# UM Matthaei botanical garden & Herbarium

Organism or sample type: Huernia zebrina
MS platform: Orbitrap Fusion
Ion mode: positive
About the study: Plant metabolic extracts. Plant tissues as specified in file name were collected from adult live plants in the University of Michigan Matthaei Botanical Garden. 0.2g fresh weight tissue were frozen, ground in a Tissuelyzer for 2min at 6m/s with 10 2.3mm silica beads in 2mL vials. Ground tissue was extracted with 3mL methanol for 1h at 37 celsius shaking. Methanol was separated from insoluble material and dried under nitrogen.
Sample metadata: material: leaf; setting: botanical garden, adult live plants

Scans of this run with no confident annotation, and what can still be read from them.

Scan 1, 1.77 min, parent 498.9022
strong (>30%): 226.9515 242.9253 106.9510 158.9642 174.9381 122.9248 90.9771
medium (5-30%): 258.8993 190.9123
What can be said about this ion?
Likely inorganic or metal-containing ion. (p = 0.65)

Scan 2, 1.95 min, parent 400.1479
strong (>30%): 136.0619 [C5H6N5+]
medium (5-30%): 268.1047 [C10H14N5O4+] 133.0499 [C5H9O4+] 89.0601 [C4H9O2+] 85.0290 [C4H5O2+] 145.0496 400.1461 [precursor] 73.0291 [C3H5O2+] 97.0289 [C5H5O2+] 115.0393 [C5H7O3+] 197.0809 [C10H13O4+] 233.1020 [C10H17O6+]
weak (<5%): 127.0393 163.0607 167.0701 [C9H11O3+]
What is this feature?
[M+H]+ of C15H21N5O8; a weak lead is Nc1ncnc2c1ncn2C1OC(COC2OC(CO)C(O)C2O)C(O)C1O or something close to it. (p = 0.50).
Ranked candidates for C15H21N5O8 [M+H]+: Nc1ncnc2c1ncn2C1OC(COC2OC(CO)C(O)C2O)C(O)C1O 0.34; Nc1ncnc2c1ncn2C1OC(CO)C(OC2OC(CO)C(O)C2O)C1O 0.18; Nc1ncnc2c1ncn2C1OC(CO)C(O)C1OC1OC(CO)C(O)C1O 0.11; Nc1ncnc2c1ncn2C1OC(COC2OCC(O)C(O)C2O)C(O)C1O 0.04; OCC1OC(Nc2ncnc3c2ncn3C2OC(CO)C(O)C2O)C(O)C1O 0.04; something else 0.29

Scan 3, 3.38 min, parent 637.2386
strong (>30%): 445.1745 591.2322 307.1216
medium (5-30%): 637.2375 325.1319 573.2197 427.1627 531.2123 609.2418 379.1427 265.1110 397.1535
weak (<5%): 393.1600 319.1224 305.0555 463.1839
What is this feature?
Precursor loses CH2O2 to 591.2322. Candidate ion formulas, none certain: C33H37N2O11+ 0.40. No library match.

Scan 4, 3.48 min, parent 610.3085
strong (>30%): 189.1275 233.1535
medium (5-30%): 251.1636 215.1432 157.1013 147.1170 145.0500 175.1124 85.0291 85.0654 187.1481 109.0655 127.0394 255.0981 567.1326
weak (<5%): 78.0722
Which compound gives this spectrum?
Candidate ion formulas, none certain: C27H48NO14+ 0.53. Assuming C27H48NO14+: fragments: 251.1636 C15H23O3+, 233.1535 C15H21O2+, 215.1432 C15H19O+, 189.1275 C13H17O+, 187.1481 C14H19+, 175.1124 C12H15O+, 157.1013 C12H13+, 147.1170 C11H15+, 109.0655 C7H9O+, 85.0654 C5H9O+, 85.0291 C4H5O2+. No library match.

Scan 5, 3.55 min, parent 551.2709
strong (>30%): 225.1483 [C13H21O3+] 85.0289 [C4H5O2+]
medium (5-30%): 207.1381 [C13H19O2+] 129.0548 [C6H9O3+] 167.1065 [C10H15O2+] 183.1379 [C11H19O2+] 151.0755 [C9H11O2+] 123.0802 [C8H11O+] 71.0499 [C4H7O+] 147.0652 [C6H11O4+] 165.1276 [C11H17O+] 149.0959 [C10H13O+] 99.0446 [C5H7O2+] 189.1268 [C13H17O+] 317.7777 83.0497 [C5H7O+] 196.0676 179.1436 [C12H19O+]
Identity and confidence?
Ion formula probably C25H43O13+. (p = 0.81)

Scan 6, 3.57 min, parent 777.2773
strong (>30%): 411.1237 [C26H19O5+]
medium (5-30%): 147.0029 321.0856 329.1215 267.0828 309.0278
Best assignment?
Ion formula probably C34H49O20+. A better scan would help confirm this. (p = 0.51)

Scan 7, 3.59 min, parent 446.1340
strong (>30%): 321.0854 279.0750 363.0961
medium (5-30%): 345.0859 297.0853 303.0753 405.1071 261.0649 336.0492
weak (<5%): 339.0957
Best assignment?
Formula: undetermined. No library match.

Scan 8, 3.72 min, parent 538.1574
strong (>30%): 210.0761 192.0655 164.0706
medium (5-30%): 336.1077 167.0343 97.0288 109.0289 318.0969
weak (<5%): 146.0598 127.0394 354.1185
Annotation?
Candidate ion formulas, none certain: C24H28NO13+ 0.56. Top candidate: [M+NH4]+ of C24H24O13. Assuming C24H28NO13+: assigned ions: 354.1185 C16H20NO8+, 336.1077 C16H18NO7+, 318.0969 C16H16NO6+, 210.0761 C10H12NO4+, 192.0655 C10H10NO3+, 167.0343 C8H7O4+, 164.0706 C9H10NO2+, 109.0289 C6H5O2+, 97.0288 C5H5O2+. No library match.

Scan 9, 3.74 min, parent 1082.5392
strong (>30%): 189.1273 [C13H17O+] 207.1379 [C13H19O2+]
medium (5-30%): 85.0289 [C4H5O2+] 123.1169 [C9H15+] 225.1478 [C13H21O3+] 147.1169 [C11H15+] 129.0545 [C6H9O3+] 309.1177 [C12H21O9+] 145.1010 [C11H13+]
weak (<5%): 335.1849 [C19H27O5+]
What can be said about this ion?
Ion formula probably C50H84NO24+. (p = 0.64)

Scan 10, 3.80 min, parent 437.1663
strong (>30%): 127.0391 145.0495 131.0704 [C6H11O3+] 85.0289 [C4H5O2+] 103.0394 [C4H7O3+]
medium (5-30%): 163.0599 [C6H11O5+] 97.0288 [C5H5O2+] 109.0289 [C6H5O2+] 99.0443 [C5H7O2+] 271.0821 [C12H15O7+] 113.0603 [C6H9O2+] 187.0607 [C8H11O5+]
weak (<5%): 419.1832 383.1602 244.0970 336.0128 140.0713
What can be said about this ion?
Ion C18H29O12+, likely [M+H]+ of C18H28O12; structure open. (p = 0.72)

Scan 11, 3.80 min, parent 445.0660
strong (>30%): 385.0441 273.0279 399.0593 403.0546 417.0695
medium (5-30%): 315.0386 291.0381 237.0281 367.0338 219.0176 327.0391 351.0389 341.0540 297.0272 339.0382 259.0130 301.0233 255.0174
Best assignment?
Precursor loses C2H2O to 403.0546, CH2O2 to 399.0593, C2H4O2 to 385.0441. Candidate ion formulas, none certain: C15H17N4O10S+ 0.24. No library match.

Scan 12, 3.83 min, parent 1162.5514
strong (>30%): 145.0495 299.2369 [C21H31O+] 325.1129 [C12H21O10+] 85.0290 [C4H5O2+] 163.0600 [C6H11O5+] 281.2261 [C21H29+] 179.0552 [C6H11O6+]
medium (5-30%): 127.0389 283.2407 97.0290 [C5H5O2+] 289.0929 [C12H17O8+] 461.2892 [C27H41O6+] 443.2826 133.0505 [C5H9O4+] 479.3029 255.2108 [C19H27+] 109.0289 [C6H5O2+] 898.2148
Best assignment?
Ion formula probably C51H88NO28+. (p = 0.53).
Ranked candidates for C51H84O28 [M+NH4]+: CC1(C)CC23CCC4C(C)(C(=O)OC5OC(CO)C(O)C(O)C5OC5OC(CO)C(O)C(O)C5O)CCCC4(C)C2CC1C(OC1OC(CO)C(O)C(OC2OC(CO)C(O)C(O)C2O)C1OC1OC(CO)C(O)C(O)C1O)C3 0.14; CC1(C(=O)OC2OC(CO)C(O)C(OC3OC(CO)C(O)C(O)C3O)C2OC2OC(CO)C(O)C(O)C2O)CCCC2(C)C3CCC4(OC5OC(CO)C(O)C(O)C5OC5OC(CO)C(O)C(O)C5O)CC3(CCC12)CC4(C)C 0.04; something else 0.82

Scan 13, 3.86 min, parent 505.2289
strong (>30%): 197.1172 [C11H17O3+]
medium (5-30%): 505.2229 [precursor] 85.0291 [C4H5O2+] 129.0548 [C6H9O3+] 83.0498 [C5H7O+] 336.0024 336.0382 71.0497 [C4H7O+] 181.0494 [C9H9O4+] 179.1074 [C11H15O2+] 145.0496 359.1714 [C17H27O8+]
What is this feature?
Ion formula probably C23H37O12+. (p = 0.84)

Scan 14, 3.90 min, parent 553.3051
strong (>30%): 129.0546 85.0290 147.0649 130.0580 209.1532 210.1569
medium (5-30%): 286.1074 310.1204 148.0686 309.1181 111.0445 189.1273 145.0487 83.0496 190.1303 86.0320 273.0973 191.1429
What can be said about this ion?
Ion formula C25H46NO12+; adduct and structure open. The selected precursor is its M+1 isotope peak. (p = 0.94)

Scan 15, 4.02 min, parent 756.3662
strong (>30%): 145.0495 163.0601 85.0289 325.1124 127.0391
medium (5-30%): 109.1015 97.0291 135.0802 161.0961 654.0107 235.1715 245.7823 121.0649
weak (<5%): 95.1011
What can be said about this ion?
Fragments with one fitting formula: 121.0649 C8H9O+, 109.1015 C8H13+, 97.0291 C5H5O2+, 85.0289 C4H5O2+. Formula: undetermined. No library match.
